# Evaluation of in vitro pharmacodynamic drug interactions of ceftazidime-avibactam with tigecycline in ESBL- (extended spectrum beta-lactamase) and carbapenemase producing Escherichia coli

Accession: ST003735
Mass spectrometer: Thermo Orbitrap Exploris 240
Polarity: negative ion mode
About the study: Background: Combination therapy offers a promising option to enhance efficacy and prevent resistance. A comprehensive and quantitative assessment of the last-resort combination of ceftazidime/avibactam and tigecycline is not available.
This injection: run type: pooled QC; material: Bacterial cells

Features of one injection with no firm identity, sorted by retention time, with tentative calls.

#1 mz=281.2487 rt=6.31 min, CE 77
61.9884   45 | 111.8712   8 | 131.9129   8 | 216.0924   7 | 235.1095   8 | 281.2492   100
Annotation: Ion formula C18H33O2-; adduct and structure open. The spectrum may be mixed.

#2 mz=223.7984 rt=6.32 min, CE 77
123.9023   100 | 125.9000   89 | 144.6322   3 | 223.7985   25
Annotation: Reads as inorganic or metal-containing ion. This scan alone may not settle the call.

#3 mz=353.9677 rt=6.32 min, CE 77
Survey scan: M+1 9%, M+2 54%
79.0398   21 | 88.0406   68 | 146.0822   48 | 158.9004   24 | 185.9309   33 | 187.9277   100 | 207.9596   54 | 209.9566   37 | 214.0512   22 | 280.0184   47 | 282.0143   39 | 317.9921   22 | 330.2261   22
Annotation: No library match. Formula: undetermined. Mass differences fit HCl to 317.9921.

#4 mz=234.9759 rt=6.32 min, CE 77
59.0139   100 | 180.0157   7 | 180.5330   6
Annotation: Reads as inorganic or metal-containing ion. This scan alone may not settle the call.

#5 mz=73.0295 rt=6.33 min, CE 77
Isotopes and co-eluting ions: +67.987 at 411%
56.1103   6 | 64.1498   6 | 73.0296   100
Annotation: Ion formula C3H5O2-; adduct and structure open. This scan alone may not settle the call.

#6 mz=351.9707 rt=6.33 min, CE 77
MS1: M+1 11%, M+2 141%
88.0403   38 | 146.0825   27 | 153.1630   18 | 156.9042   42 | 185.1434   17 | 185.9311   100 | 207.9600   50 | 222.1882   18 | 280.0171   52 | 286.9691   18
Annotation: Reads as inorganic or metal-containing ion. This scan alone may not settle the call.

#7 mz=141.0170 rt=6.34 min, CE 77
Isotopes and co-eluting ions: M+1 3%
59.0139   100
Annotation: Best ion formula, uncertain: C4H6NaO4-. Another ion of the same compound would help confirm this.
Assigned peaks: 59.0139 = C2H3O2- (loss of C2H3NaO2)

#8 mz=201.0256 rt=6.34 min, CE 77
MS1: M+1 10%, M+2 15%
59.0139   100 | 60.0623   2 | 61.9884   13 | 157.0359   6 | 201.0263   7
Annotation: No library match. Ranked ion formulas (unconfirmed): C5H13O4S2-, score 0.10.

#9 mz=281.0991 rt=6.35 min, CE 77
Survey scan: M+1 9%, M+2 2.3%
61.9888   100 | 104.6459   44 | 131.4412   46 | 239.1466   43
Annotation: Best ion formula, uncertain: C9H17N2O8-. This scan alone may not settle the call.

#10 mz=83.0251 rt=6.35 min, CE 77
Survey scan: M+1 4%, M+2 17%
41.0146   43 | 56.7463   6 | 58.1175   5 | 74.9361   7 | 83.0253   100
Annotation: Likely formula C3H4N2O ([M-H]-, ion C3H3N2O-). This scan alone may not settle the call.
Candidates for C3H4N2O [M-H]-, with the chance of each: Cyanoacetamide, N#CCC(N)=O: 0.26 | 1,3-Dihydroimidazol-2-one, O=c1[nH]cc[nH]1: 0.05 | other: 0.69

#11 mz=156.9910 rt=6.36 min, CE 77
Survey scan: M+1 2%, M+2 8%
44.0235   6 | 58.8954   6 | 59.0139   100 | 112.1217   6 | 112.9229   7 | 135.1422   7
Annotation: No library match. Formula: undetermined. Mass differences fit H3PO4 to 59.0139.

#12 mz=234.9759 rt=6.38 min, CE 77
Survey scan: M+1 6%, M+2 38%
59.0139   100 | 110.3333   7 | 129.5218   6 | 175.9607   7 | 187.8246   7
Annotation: Reads as inorganic or metal-containing ion. This scan alone may not settle the call.

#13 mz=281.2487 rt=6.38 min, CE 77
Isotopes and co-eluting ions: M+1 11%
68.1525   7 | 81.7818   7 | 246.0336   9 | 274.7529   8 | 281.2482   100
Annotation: Ion formula C18H33O2-; adduct and structure open. This scan alone may not settle the call.

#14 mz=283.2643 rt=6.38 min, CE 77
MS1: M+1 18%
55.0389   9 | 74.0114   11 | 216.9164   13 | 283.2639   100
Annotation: Ion formula C18H35O2-; adduct and structure open.

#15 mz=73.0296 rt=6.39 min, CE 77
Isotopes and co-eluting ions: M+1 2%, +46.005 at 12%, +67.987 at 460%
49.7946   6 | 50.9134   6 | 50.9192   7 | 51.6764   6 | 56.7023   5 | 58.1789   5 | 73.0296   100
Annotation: Ion formula C3H5O2-; adduct and structure open. This scan alone may not settle the call.
